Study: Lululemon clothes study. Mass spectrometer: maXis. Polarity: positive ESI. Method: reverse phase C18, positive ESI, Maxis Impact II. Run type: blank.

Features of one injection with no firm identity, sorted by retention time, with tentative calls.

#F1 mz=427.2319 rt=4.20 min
• 97.0649/26 (C6H9O+)
• 133.0662/23 (C9H9O+)
• 167.0832/23
• 201.1228/24 (C12H18NaO+)
• 209.1545/37 (C13H21O2+)
• 209.1920/32 (C14H25O+)
• 238.1133/24
• 240.0995/27
• 245.1477/25
• 268.1592/26
• 283.1557/24 (C15H23O5+ (C5H13NaO3 lost))
• 299.1626/24
• 373.2831/37
• 391.2706/24
• 392.2521/24
• 407.2102/26
• 425.2463/32
• 427.2308/100 (C20H36NaO8+ (precursor))
-> Tentative composition C20H36NaO8+.

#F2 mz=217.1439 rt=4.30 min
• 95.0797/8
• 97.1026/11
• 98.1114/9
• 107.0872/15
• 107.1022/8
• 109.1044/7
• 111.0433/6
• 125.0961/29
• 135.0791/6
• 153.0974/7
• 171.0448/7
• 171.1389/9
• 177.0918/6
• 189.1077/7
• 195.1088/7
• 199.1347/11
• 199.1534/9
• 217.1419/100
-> C11H21O4+; most likely C11H20O4 as [M+H]+. No structure assigned.

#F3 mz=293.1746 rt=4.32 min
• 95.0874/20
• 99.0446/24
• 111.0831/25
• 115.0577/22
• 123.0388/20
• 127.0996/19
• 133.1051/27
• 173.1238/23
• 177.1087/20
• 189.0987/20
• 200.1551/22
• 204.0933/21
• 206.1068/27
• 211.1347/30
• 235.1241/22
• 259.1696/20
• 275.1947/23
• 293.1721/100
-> Tentative composition C17H25O4+. Some main peaks are unassigned, so the spectrum may be mixed.
